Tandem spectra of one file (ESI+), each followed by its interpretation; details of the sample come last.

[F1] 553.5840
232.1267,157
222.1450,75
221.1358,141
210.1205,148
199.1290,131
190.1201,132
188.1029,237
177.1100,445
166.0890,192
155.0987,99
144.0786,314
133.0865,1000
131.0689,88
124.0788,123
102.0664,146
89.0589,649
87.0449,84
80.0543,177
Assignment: Fragments with one fitting formula: 89.0589 C4H9O2+, 87.0449 C4H7O2+. Commonly read as 89.0589 (polyethylene glycol unit), though other structures fit. No confident formula. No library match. Retention time: 4.0 min.

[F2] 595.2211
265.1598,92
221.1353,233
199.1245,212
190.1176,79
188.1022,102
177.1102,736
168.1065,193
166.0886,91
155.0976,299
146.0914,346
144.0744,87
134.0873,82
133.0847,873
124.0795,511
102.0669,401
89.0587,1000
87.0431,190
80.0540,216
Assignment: Fragments with one fitting formula: 146.0914 C5H12N3O2+, 89.0587 C4H9O2+, 87.0431 C4H7O2+. Commonly read as 89.0587 (polyethylene glycol unit), though other structures fit. No confident formula. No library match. Retention time: 4.4 min.

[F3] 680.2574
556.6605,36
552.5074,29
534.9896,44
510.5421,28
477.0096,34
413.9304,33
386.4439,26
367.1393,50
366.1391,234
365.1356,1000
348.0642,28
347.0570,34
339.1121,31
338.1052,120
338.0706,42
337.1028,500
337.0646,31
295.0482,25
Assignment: Formula candidates: C32H42NO15+ 0.16. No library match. Retention time: 1.9 min.

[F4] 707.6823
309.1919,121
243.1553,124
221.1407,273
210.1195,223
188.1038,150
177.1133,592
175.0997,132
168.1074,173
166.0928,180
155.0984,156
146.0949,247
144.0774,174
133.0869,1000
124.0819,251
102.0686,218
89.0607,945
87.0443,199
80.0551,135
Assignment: Fragments with one fitting formula: 89.0607 C4H9O2+, 87.0443 C4H7O2+. Commonly read as 89.0607 (polyethylene glycol unit), though other structures fit. No confident formula. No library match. Retention time: 4.1 min.

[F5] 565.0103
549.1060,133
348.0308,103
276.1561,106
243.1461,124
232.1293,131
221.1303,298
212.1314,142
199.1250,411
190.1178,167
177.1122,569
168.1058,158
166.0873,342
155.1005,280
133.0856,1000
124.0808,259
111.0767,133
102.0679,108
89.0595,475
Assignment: Fragments with one fitting formula: 89.0595 C4H9O2+. Commonly read as 89.0595 (polyethylene glycol unit), though other structures fit. No confident formula. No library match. Retention time: 3.8 min.

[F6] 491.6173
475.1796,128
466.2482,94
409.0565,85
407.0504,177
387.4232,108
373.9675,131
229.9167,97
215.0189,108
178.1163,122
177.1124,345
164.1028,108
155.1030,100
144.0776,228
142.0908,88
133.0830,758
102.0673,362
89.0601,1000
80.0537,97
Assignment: Fragments with one fitting formula: 89.0601 C4H9O2+. Commonly read as 89.0601 (polyethylene glycol unit), though other structures fit. No confident formula. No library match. Retention time: 3.7 min.

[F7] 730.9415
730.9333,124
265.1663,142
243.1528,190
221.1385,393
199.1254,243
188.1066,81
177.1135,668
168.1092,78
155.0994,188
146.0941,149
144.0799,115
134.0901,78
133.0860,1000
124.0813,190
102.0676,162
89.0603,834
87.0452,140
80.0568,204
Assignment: Fragments with one fitting formula: 89.0603 C4H9O2+, 87.0452 C4H7O2+. Commonly read as 89.0603 (polyethylene glycol unit), though other structures fit. No confident formula. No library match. Retention time: 4.2 min.

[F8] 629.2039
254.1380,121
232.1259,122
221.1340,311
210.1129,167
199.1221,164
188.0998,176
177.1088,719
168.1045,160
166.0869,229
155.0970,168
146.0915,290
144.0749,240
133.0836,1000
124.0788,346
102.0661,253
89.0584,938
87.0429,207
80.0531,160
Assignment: Fragments with one fitting formula: 146.0915 C5H12N3O2+, 87.0429 C4H7O2+. No confident formula. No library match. Retention time: 4.3 min.

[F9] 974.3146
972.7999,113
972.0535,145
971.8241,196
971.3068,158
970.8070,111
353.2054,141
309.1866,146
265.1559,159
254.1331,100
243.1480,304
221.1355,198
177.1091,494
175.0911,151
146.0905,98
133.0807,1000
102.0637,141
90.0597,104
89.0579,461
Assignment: No confident formula. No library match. Retention time: 4.4 min.

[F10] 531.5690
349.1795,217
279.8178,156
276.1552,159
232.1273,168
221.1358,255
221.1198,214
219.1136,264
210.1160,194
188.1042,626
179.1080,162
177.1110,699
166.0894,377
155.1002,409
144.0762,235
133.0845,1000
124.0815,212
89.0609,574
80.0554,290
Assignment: Fragments with one fitting formula: 144.0762 C5H10N3O2+, 89.0609 C4H9O2+. Commonly read as 89.0609 (polyethylene glycol unit), though other structures fit. No confident formula. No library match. Retention time: 3.9 min.

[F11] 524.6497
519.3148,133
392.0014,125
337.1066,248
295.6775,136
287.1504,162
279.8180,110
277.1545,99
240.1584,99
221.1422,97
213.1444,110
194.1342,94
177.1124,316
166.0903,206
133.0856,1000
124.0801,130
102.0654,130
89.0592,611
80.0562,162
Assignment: Fragments with one fitting formula: 102.0654 C3H8N3O+, 89.0592 C4H9O2+. Commonly read as 89.0592 (polyethylene glycol unit), though other structures fit. No confident formula. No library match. Retention time: 3.7 min.

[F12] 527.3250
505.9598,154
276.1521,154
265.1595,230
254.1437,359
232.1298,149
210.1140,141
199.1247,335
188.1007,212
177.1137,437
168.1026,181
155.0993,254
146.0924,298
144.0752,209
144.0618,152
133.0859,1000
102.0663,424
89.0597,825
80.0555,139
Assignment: Tentative composition C28H47O9+. A better scan would help confirm this. Retention time: 3.9 min.

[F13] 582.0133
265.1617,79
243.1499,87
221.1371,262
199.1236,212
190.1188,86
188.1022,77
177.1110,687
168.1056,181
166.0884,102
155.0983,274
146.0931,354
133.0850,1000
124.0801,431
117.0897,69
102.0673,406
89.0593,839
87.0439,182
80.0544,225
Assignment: Fragments with one fitting formula: 89.0593 C4H9O2+, 87.0439 C4H7O2+. Commonly read as 89.0593 (polyethylene glycol unit), though other structures fit. No confident formula. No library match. Retention time: 4.3 min.

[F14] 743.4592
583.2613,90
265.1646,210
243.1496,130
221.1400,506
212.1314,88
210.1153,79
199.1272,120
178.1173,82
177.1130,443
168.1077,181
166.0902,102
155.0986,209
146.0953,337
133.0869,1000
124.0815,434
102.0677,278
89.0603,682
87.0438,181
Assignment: Fragments with one fitting formula: 89.0603 C4H9O2+, 87.0438 C4H7O2+. Commonly read as 89.0603 (polyethylene glycol unit), though other structures fit. No confident formula. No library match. Retention time: 4.2 min.

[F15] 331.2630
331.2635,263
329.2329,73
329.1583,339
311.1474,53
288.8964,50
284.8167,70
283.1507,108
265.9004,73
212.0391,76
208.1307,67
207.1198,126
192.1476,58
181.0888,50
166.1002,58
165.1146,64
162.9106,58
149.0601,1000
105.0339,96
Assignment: Tentative composition C22H35O2+. Retention time: 8.3 min.
Peaks: 331.2635: C22H35O2+ precursor | 149.0601: C9H9O2+ | 105.0339: C7H5O+

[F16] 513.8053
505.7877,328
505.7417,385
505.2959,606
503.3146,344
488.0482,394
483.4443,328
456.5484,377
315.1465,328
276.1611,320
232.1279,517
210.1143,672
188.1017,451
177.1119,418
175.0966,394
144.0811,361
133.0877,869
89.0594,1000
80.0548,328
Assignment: Fragments with one fitting formula: 144.0811 C10H10N+, 89.0594 C4H9O2+. Commonly read as 89.0594 (polyethylene glycol unit), though other structures fit. No confident formula. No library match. Retention time: 3.3 min.

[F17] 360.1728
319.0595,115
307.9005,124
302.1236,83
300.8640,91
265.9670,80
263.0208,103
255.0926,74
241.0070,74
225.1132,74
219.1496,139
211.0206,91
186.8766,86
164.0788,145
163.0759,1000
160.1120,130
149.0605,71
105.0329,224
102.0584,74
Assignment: Fragments with one fitting formula: 160.1120 C11H14N+. Formula candidates: C20H27NO3P+ 0.36. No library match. Retention time: 2.4 min.

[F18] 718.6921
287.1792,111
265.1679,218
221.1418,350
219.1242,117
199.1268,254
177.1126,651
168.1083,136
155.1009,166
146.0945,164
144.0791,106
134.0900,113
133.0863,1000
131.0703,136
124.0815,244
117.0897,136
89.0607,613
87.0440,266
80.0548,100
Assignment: Fragments with one fitting formula: 89.0607 C4H9O2+, 87.0440 C4H7O2+. Commonly read as 89.0607 (polyethylene glycol unit), though other structures fit. No confident formula. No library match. Retention time: 4.2 min.

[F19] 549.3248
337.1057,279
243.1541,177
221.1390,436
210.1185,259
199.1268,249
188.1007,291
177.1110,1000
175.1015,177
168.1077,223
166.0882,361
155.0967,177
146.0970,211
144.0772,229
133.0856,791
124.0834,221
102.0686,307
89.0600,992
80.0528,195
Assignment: Fragments with one fitting formula: 146.0970 C10H12N+, 89.0600 C4H9O2+. Commonly read as 89.0600 (polyethylene glycol unit), though other structures fit. No confident formula. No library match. Retention time: 4.0 min.

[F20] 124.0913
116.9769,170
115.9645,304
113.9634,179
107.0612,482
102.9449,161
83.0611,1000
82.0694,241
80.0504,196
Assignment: No confident formula. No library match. Retention time: 7.9 min.

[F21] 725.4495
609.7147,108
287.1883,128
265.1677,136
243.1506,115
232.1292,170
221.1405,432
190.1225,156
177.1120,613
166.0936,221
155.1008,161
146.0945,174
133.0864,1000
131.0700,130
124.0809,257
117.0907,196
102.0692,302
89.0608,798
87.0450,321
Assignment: Fragments with one fitting formula: 89.0608 C4H9O2+, 87.0450 C4H7O2+. Commonly read as 89.0608 (polyethylene glycol unit), though other structures fit. No confident formula. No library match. Retention time: 4.2 min.

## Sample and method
Sample origin: Homo sapiens
Acquired on: impact
Preparation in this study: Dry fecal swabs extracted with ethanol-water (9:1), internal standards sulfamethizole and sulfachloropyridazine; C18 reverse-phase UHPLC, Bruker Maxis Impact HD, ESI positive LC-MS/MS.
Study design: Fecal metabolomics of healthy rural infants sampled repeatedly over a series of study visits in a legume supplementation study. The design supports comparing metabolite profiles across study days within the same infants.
Run details: material: feces; clinical group: healthy; extract: ethanol-water (9:1); time: day 2; method: C18 reverse phase, ESI positive, Maxis Impact HD
Data set: Malawi Legume Study
